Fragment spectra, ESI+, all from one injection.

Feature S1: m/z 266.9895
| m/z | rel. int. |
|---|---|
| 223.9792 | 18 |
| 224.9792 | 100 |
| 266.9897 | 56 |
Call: Reads as inorganic or metal-containing ion. Estimated probability 0.80. Elutes at 88.8 min.

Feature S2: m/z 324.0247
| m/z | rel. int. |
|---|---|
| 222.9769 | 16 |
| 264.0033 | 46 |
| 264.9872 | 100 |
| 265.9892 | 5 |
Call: Losses from the precursor: C2H4O2 to 264.0033. Tentative formulas, best first: C8H16KNO8P+ 0.43. Elutes at 89.5 min.

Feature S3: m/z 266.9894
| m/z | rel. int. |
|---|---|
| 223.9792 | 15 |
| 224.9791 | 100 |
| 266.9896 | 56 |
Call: Reads as inorganic or metal-containing ion. Estimated probability 0.80. Elutes at 87.8 min.

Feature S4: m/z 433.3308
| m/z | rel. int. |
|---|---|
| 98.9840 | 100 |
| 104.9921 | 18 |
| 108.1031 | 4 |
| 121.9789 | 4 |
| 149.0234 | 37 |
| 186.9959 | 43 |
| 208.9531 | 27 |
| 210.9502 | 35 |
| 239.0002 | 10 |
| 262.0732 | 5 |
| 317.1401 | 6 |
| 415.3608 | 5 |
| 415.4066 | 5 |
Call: Tentative composition C27H45O4+. This scan alone may not settle the call. Much of the strong signal is not assigned to this ion. Elutes at 89.4 min.

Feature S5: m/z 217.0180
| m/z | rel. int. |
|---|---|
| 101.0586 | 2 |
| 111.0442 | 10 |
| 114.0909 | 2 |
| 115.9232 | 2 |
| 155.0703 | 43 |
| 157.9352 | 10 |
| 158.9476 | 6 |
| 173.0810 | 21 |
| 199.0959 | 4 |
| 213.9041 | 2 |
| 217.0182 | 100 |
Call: Small ions: 111.0442 C6H7O2+. Elutes at 87.3 min.

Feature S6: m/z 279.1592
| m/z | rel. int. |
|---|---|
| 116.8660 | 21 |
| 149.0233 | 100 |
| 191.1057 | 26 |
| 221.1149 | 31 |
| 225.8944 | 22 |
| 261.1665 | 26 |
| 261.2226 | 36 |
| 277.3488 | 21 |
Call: C16H23O4+; most likely C16H22O4 as [M+H]+. No structure assigned. Elutes at 89.0 min.

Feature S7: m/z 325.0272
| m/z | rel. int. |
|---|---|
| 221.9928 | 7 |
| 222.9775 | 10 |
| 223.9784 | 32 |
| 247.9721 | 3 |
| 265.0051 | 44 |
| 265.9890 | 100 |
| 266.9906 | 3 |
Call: Reads as metal adduct ion. Estimated probability 0.52. Elutes at 87.4 min.

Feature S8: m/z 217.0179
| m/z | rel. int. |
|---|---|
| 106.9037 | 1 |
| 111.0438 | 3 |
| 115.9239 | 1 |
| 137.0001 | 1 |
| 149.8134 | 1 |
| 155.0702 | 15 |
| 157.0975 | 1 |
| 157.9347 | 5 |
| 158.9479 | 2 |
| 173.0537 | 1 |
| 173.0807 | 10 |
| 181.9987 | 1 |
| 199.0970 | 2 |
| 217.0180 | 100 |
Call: Unassigned. Elutes at 89.3 min.

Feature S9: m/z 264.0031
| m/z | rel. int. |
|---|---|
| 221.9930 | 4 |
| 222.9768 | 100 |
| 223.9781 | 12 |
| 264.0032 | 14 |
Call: Reads as inorganic or metal-containing ion. Estimated probability 0.80. Elutes at 89.2 min.

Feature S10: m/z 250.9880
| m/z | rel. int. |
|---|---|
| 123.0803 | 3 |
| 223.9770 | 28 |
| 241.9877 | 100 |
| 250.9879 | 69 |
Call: Reads as inorganic or metal-containing ion. Estimated probability 0.80. Elutes at 87.5 min.

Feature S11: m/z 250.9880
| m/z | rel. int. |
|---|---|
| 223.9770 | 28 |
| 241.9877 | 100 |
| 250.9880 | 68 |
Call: Reads as inorganic or metal-containing ion. Estimated probability 0.80. Elutes at 89.5 min.

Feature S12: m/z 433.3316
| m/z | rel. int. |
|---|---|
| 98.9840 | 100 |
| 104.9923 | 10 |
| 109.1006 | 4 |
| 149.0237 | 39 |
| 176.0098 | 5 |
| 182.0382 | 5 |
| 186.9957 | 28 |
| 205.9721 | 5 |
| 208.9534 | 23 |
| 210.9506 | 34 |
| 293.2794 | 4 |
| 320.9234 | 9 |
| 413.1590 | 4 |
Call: Tentative composition C27H45O4+. This scan alone may not settle the call. Much of the strong signal is not assigned to this ion. Elutes at 88.2 min.

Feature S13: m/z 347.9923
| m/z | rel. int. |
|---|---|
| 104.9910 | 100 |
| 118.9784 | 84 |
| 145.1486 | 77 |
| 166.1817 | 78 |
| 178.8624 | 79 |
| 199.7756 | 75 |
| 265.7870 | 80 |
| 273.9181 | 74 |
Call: Reads as inorganic or metal-containing ion. Estimated probability 0.65. Elutes at 88.9 min.

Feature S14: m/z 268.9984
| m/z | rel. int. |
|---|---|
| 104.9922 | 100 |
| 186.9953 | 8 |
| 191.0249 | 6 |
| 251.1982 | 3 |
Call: Likely salt cluster ion: C6H9O6Na4+. Estimated probability 0.97. Elutes at 89.1 min.

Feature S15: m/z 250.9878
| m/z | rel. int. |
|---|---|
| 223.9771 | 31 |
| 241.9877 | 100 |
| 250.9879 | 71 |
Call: Reads as inorganic or metal-containing ion. Estimated probability 0.80. Elutes at 88.5 min.

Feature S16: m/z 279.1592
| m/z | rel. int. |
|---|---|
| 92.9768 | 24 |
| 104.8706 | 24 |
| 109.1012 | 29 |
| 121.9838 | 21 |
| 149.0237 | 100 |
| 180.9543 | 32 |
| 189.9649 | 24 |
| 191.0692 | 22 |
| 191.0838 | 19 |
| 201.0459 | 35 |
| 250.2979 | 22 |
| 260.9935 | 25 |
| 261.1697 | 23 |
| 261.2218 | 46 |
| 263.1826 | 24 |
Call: C16H23O4+; most likely C16H22O4 as [M+H]+. No structure assigned. Elutes at 88.0 min.

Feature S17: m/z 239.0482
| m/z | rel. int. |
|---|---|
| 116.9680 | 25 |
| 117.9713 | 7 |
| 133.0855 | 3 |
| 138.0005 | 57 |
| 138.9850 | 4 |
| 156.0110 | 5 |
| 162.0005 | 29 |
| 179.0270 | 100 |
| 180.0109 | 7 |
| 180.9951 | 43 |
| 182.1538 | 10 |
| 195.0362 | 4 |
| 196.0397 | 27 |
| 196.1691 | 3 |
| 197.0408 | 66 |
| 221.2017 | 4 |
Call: Reads as inorganic or metal-containing ion. This scan alone may not settle the call. Estimated probability 0.78. Elutes at 88.1 min.

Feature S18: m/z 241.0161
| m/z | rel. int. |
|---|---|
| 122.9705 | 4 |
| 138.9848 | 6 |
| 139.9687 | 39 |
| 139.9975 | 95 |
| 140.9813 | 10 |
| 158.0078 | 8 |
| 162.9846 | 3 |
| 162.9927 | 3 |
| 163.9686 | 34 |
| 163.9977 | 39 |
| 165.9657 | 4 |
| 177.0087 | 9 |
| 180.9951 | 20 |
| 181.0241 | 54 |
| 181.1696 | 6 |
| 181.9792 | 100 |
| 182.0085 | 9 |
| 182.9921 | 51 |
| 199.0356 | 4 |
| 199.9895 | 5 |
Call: Likely calcium adduct ion: CaC4H13N2O5S+. Estimated probability 0.69. Elutes at 87.8 min.

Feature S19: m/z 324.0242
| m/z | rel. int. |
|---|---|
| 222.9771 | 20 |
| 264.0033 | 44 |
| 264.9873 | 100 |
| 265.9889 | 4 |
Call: Losses from the precursor: C2H4O2 to 264.0033. Tentative formulas, best first: C11H12NNaO7P+ 0.44; C6H16NO10P2+ 0.11. Elutes at 88.4 min.

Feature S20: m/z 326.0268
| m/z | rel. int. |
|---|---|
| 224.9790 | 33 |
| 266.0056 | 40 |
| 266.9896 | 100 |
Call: Losses from the precursor: C2H4O2 to 266.0056. Tentative formulas, best first: C12H12N3O4S2+ 0.54. If right, neutral C12H11N3O4S2, [M+H]+. If C12H12N3O4S2+: main product ions: 266.9896 C10H7N2O3S2+, 266.0056 C10H8N3O2S2+, 224.9790 C8H5N2O2S2+. Elutes at 88.4 min.

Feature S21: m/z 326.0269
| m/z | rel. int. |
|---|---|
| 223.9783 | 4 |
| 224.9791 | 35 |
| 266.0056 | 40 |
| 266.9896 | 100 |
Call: Losses from the precursor: C2H4O2 to 266.0056. Tentative formulas, best first: C14H7F3NO5+ 0.35. Elutes at 89.4 min.

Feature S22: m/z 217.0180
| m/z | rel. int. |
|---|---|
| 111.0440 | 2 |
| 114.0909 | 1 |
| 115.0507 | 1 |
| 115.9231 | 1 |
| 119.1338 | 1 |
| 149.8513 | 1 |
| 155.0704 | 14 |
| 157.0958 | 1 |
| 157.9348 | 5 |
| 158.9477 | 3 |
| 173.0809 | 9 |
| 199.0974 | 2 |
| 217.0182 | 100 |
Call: Small ions: 111.0440 C6H7O2+. Elutes at 88.3 min.

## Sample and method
Species: Homo sapiens
Mass spectrometer: LTQ Orbitrap Velos
Treatment: MERS-CoV delta16 mutant infection
Method: lipidomics, positive mode
Time: 0 hours
Material: Calu-3 2B4 cells
Study: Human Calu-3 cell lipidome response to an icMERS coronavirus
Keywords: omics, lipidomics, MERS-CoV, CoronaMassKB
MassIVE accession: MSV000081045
